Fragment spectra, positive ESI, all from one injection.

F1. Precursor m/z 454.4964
strong (>30%): 300.3251 [C19H42NO+] 452.5177
medium (5-30%): 282.3186 301.3281
weak (<5%): 284.3348
Interpretation: Ion formula probably C30H64NO+. Confidence 0.81. Retention time: 9.0 min.

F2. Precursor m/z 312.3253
strong (>30%): 312.3250 [precursor]
medium (5-30%): 294.3184 [C20H40N+ (loss of H2O)]
weak (<5%): 97.1032 98.0993 110.0971 [C7H12N+] 111.1215 116.1095 126.1285 [C8H16N+] 140.1507 168.1761 [C11H22N+] 238.2540 [C16H32N+ (loss of C4H10O)] 252.2724 268.2769 295.3172
Interpretation: Ion formula probably C20H42NO+. This scan alone may not settle the call. Confidence 0.85. Retention time: 8.9 min.

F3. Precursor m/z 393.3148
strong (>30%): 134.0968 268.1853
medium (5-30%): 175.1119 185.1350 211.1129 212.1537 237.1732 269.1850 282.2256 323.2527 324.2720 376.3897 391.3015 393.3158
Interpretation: Ion formula probably C28H41O+. This scan alone may not settle the call. Much of the strong signal is not assigned to this ion. Retention time: 9.0 min.

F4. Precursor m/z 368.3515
strong (>30%): 282.3155 [C19H40N+ (loss of C4H6O2)]
medium (5-30%): 283.3188 326.3424 [C21H44NO+ (loss of C2H2O)] 366.3742
weak (<5%): 284.2928 284.3259 368.3464
Interpretation: Ion formula C23H46NO2+; adduct and structure open. This scan alone may not settle the call. Confidence 0.93. Retention time: 9.0 min.

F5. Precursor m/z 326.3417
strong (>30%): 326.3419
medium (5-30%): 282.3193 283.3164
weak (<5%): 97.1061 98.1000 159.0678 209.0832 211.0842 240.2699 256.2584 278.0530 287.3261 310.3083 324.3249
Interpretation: Ion formula probably C21H44NO+. This scan alone may not settle the call. Retention time: 9.1 min.

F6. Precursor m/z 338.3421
strong (>30%): 338.3439 [precursor]
medium (5-30%): 110.0976 [C7H12N+] 320.3345 [C22H42N+ (loss of H2O)]
weak (<5%): 95.0866 [C7H11+] 96.0807 [C6H10N+] 100.0813 109.1077 121.1019 [C9H13+] 138.1291 [C9H16N+] 171.1272 182.1941 270.2776 296.3317 [C20H42N+ (loss of C2H2O)] 321.3370
Interpretation: Ion formula probably C22H44NO+. Confidence 0.81. Retention time: 9.1 min.
Candidates for C22H43NO [M+H]+, with the chance of each: (NZ)-N-(2-hexadecylcyclohexylidene)hydroxylamine, CCCCCCCCCCCCCCCCC1CCCCC1=NO 11%; none of these 89%

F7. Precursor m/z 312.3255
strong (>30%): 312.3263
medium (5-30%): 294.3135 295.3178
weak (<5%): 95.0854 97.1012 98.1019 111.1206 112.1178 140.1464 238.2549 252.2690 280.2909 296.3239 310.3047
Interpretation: Ion formula C20H42NO+; adduct and structure open. This scan alone may not settle the call. Retention time: 9.0 min.

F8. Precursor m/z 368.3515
strong (>30%): 282.3148 [C19H40N+ (loss of C4H6O2)]
medium (5-30%): 283.3170 326.3395
weak (<5%): 327.3429 368.3487
Interpretation: Ion formula C23H46NO2+; adduct and structure open. This scan alone may not settle the call. Confidence 0.95. Retention time: 9.0 min.

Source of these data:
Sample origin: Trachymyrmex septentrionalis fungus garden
Acquired on: maXis
Study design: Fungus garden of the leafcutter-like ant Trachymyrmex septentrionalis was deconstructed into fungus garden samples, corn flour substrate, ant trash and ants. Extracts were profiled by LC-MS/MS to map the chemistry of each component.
Extract: dichloromethane:methanol 2:1
Material: fungus garden
Method: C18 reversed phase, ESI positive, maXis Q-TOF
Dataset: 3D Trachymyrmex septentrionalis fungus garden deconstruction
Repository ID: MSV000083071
